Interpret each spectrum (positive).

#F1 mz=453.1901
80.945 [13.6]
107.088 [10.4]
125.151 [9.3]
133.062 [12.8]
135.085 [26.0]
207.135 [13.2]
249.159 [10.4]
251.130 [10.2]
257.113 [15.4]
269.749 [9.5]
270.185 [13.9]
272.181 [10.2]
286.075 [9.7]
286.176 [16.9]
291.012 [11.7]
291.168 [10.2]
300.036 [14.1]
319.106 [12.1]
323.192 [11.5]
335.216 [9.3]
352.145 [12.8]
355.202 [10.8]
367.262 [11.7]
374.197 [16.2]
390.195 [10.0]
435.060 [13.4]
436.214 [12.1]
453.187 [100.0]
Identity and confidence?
Ion formula probably C24H30NaO7+. A better scan would help confirm this. RT = 348 s

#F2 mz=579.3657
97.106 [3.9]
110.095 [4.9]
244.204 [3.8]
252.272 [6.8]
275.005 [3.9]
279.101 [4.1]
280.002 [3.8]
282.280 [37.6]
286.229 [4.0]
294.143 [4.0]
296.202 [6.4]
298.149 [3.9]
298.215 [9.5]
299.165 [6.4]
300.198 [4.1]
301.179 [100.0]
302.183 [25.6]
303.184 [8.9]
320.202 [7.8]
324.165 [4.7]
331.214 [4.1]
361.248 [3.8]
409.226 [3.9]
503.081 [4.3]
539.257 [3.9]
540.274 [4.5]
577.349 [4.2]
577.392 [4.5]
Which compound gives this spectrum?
The ion is C34H52NaO6+. A better scan would help confirm this. RT = 392 s.
Assigned peaks: 299.165 C19H23O3+ | 331.214 C17H31O6+

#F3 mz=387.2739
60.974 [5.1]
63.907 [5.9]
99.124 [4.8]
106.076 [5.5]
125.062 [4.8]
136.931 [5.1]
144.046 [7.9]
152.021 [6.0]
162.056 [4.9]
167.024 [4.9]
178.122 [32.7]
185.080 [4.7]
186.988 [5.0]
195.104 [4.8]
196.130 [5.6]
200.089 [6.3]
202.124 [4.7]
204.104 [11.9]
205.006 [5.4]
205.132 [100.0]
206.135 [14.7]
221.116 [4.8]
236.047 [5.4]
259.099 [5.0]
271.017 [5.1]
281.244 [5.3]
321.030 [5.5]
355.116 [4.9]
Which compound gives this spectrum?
Ion formula probably C20H36N4NaO2+. A better scan would help confirm this. RT = 231 s.
Assigned peaks: 144.046 C9H6NO+ | 162.056 C9H8NO2+ | 178.122 C11H16NO+ | 185.080 C8H10N4Na+ | 196.130 C9H19NNaO2+ | 205.132 C10H18N2NaO+

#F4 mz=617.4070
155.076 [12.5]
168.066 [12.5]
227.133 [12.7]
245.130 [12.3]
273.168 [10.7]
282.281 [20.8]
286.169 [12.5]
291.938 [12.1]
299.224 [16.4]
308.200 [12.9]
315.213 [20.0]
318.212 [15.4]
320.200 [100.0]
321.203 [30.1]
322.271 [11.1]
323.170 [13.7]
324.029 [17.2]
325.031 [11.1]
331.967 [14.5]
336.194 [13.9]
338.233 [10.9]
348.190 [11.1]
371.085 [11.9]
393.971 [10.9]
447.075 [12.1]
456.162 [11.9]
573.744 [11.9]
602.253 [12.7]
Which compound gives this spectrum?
Ion formula probably C40H54N2NaO2+. Another ion of the same compound would help confirm this. RT = 394 s.
Assigned peaks: 282.281 C18H36NO+ | 315.213 C24H27+ | 322.271 C18H37NNaO2+ | 323.170 C18H24N2NaO2+

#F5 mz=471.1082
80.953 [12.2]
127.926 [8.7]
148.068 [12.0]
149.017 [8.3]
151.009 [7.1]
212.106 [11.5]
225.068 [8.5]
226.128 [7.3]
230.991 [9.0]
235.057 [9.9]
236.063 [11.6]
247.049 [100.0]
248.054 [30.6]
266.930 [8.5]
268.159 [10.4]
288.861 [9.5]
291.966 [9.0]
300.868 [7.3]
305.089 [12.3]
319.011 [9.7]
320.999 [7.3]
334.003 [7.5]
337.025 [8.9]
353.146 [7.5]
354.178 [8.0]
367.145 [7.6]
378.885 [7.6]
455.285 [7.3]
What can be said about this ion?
The ion is C26H16N4NaO4+. A better scan would help confirm this. RT = 288 s

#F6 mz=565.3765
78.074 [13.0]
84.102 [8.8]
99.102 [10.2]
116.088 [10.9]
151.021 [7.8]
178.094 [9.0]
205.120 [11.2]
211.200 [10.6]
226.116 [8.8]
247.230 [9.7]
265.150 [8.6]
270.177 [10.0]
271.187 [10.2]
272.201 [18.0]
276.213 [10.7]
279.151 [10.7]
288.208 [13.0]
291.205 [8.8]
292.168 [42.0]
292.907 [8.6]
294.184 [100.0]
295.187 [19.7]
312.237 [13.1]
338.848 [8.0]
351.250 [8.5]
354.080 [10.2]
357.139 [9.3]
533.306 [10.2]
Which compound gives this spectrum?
Ion formula probably C36H50N2NaO2+. Another ion of the same compound would help confirm this. RT = 376 s.
Assigned peaks: 205.120 C11H18NaO2+ | 272.201 C18H26NO+ | 279.151 C18H19N2O+

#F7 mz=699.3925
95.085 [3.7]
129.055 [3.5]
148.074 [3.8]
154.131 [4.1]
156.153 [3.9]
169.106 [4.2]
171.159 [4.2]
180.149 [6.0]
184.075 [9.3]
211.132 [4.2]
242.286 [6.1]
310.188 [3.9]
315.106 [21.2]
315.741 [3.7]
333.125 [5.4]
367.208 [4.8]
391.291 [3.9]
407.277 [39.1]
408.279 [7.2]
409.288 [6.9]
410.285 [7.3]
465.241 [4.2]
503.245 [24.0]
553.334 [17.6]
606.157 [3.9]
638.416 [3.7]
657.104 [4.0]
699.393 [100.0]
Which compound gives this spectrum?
Ion C34H60NaO13+, likely [M+Na]+ of C34H60O13; structure open. A better scan would help confirm this. RT = 436 s.
Assigned peaks: 95.085 C7H11+ | 129.055 C6H9O3+ | 553.334 C28H50NaO9+ | 699.393 precursor
Structure candidates for C34H60O13 [M+Na]+, most likely first: 11% CCCCCCCC=CC(CC(=O)O)OC(=O)CC(CCCCCCC)OC1OC(C)C(O)C(O)C1OC1OC(C)C(O)C(O)C1O (in silico) | 89% none of these

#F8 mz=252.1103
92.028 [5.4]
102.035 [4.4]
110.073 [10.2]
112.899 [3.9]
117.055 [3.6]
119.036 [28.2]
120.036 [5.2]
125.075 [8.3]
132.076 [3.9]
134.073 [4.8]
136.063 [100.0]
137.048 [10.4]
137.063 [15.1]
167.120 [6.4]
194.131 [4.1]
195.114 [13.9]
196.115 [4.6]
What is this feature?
[M+H]+ of C10H13N5O3; a weak lead is Deoxyadenosine, Nc1ncnc2c1ncn2C1CC(O)C(CO)O1 or something close to it. RT = 19 s.
Assigned peaks: 102.035 C7H4N+ | 119.036 C5H3N4+ | 136.063 C5H6N5+
Structure candidates for C10H13N5O3 [M+H]+, most likely first: 40% Deoxyadenosine, Nc1ncnc2c1ncn2C1CC(O)C(CO)O1 | 6% 5'-deoxyadenosine, CC1OC(n2cnc3c(N)ncnc32)C(O)C1O | 5% cordycepin, Nc1ncnc2c1ncn2C1OC(CO)CC1O | 49% none of these

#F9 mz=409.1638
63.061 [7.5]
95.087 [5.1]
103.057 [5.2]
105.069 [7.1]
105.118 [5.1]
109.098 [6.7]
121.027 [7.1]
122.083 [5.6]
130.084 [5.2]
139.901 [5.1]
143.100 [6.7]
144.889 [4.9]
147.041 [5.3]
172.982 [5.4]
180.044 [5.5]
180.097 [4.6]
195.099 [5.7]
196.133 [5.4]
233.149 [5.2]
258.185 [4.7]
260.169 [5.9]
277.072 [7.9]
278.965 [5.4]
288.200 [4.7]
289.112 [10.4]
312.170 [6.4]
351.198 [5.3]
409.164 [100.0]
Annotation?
Ion formula probably C22H26NaO6+. A better scan would help confirm this. RT = 336 s

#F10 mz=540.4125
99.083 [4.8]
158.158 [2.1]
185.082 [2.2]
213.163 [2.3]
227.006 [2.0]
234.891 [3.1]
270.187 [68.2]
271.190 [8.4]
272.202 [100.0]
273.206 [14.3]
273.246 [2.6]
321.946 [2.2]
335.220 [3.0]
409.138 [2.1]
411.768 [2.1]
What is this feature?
Candidate ion formulas, none certain: C33H54N3O3+ (72% of fragment height). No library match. RT = 381 s

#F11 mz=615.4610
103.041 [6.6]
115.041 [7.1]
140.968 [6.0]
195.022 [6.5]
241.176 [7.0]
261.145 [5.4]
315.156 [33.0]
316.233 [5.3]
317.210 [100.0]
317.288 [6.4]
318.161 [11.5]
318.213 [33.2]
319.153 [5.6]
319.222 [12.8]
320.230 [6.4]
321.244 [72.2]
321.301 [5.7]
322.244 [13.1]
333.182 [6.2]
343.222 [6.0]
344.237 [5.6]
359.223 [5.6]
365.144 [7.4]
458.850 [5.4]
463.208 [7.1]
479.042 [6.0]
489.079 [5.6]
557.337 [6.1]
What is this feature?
Ion formula probably C36H64NaO6+. RT = 430 s.
Assigned peaks: 241.176 C12H26NaO3+ | 261.145 C14H22NaO3+ | 315.156 C17H24NaO4+ | 319.222 C18H32NaO3+ | 321.244 C20H33O3+ | 343.222 C20H32NaO3+

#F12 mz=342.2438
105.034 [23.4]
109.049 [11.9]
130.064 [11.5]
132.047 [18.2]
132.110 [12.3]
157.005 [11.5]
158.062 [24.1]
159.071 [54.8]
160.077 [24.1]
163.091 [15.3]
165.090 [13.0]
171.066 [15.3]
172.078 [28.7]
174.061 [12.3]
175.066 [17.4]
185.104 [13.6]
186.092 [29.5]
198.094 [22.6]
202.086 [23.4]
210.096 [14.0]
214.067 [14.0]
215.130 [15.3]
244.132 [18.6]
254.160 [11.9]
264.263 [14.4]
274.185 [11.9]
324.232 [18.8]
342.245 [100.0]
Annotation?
The ion is C22H32NO2+. Some main peaks are unassigned, so the spectrum may be mixed. RT = 434 s

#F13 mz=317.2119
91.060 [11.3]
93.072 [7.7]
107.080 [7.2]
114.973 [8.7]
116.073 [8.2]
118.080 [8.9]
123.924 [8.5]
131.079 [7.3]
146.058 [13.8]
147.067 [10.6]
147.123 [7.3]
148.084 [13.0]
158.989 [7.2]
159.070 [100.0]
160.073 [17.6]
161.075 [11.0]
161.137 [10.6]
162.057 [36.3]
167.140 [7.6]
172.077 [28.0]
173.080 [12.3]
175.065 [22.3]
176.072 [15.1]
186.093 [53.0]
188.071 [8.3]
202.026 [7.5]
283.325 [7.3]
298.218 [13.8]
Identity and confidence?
Low-mass fragments fit 147.123 C5H15N4O+, 107.080 C3H11N2O2+. No confident formula. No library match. RT = 431 s

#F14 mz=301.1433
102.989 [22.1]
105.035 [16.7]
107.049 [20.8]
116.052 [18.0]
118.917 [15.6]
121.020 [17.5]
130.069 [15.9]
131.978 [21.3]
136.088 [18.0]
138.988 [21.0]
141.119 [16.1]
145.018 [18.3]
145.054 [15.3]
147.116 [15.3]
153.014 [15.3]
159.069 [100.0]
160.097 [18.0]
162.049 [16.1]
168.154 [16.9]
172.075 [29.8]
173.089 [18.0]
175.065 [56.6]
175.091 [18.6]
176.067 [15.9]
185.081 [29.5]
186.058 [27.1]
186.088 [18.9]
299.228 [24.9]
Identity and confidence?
The ion is C16H22NaO4+. Another ion of the same compound would help confirm this. Some main peaks are unassigned, so the spectrum may be mixed. RT = 439 s

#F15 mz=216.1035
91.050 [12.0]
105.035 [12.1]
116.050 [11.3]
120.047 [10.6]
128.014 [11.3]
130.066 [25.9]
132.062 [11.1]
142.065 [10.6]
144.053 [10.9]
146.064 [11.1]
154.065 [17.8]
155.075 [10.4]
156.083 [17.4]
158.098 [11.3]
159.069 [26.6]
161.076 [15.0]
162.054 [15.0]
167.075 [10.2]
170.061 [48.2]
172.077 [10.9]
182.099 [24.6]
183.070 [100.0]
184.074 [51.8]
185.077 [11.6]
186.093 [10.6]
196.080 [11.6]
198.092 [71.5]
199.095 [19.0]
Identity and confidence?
Mass differences fit H2O to 198.092, CH2O to 186.093, C2H6O to 170.061, C2H4O2 to 156.083. Low-mass fragments fit 142.065 C10H8N+, 130.066 C9H8N+, 116.050 C8H6N+. Commonly read as 130.066 (indole methylene), though other structures fit. No confident formula. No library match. RT = 240 s

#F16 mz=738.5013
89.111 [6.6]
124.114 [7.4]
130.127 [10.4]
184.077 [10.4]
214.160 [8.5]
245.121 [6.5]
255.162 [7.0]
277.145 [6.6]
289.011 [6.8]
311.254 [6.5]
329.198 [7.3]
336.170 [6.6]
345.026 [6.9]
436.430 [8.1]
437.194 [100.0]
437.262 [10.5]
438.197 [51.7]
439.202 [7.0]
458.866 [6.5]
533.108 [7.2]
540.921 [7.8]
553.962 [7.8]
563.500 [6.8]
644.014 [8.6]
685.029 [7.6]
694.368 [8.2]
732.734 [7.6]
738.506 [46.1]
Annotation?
Ion formula probably C41H73NO8P+. RT = 371 s.
Assigned peaks: 184.077 C12H10NO+ | 214.160 C15H20N+ | 277.145 C16H21O4+ | 563.500 C36H67O4+ | 738.506 precursor

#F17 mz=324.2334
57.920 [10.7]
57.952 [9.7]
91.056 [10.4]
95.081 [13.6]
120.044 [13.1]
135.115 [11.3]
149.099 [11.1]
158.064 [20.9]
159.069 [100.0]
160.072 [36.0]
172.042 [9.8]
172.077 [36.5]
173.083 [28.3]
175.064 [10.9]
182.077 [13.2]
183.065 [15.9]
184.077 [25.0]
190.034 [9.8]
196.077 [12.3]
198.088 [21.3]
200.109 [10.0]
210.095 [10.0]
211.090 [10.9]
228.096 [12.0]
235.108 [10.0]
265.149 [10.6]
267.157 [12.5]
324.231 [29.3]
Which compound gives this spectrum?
Ion formula probably C22H30NO+. RT = 418 s

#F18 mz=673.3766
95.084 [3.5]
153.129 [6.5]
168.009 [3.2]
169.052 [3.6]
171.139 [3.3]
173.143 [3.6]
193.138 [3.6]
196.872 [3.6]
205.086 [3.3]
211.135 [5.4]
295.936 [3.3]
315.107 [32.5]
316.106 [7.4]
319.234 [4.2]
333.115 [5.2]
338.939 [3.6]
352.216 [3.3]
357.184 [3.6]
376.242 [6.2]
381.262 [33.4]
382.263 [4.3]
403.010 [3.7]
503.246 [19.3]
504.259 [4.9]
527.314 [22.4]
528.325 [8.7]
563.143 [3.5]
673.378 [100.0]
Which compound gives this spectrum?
[M+Na]+ of C32H58O13; a weak lead is Rha-Rha-C10-C10, CCCCCCCC(CC(=O)O)OC(=O)CC(CCCCCCC)OC1OC(C)C(O)C(O)C1OC1OC(C)C(O)C(O)C1O or something close to it. RT = 411 s.
Assigned peaks: 171.139 C10H19O2+ | 205.086 C12H13O3+ | 673.378 precursor
Structure candidates for C32H58O13 [M+Na]+, most likely first: 62% Rha-Rha-C10-C10, CCCCCCCC(CC(=O)O)OC(=O)CC(CCCCCCC)OC1OC(C)C(O)C(O)C1OC1OC(C)C(O)C(O)C1O | 6% CCCCCCCC(CC(=O)O)OC(=O)CC(CCCCCCC)OC1OC(C)C(O)C(OC2OC(C)C(O)C(O)C2O)C1O | 5% CCCCCCCC(CC(=O)O)OC(=O)CC(CCCCCCC)OC1(OC2OC(C)C(O)C(O)C2O)COC(C)C(O)C1O | 4% CCCCCC(C)C(CC(=O)O)OC(=O)CC(OC1OC(C)C(O)C(O)C1OC1OC(C)C(O)C(O)C1O)C(C)CCCCC | 23% none of these

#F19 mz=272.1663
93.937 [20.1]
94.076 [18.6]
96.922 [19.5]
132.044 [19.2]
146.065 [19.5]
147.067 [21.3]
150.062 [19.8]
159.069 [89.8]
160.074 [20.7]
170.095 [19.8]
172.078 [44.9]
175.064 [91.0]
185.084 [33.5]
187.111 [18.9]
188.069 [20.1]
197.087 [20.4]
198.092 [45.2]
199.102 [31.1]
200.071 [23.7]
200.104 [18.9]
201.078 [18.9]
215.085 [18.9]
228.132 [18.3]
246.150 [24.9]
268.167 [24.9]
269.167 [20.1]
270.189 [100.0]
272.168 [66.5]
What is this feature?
Ion formula probably C17H22NO2+. RT = 438 s

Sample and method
Study organism: Homo sapiens
Acquired on: maXis
Preparation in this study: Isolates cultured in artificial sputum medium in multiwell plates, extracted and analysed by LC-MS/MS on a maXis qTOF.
Medium: artificial sputum medium
Material: culture
Title: CF Strains ASM Media
Tags: Cystic Fibrosis, isolates, pathogen
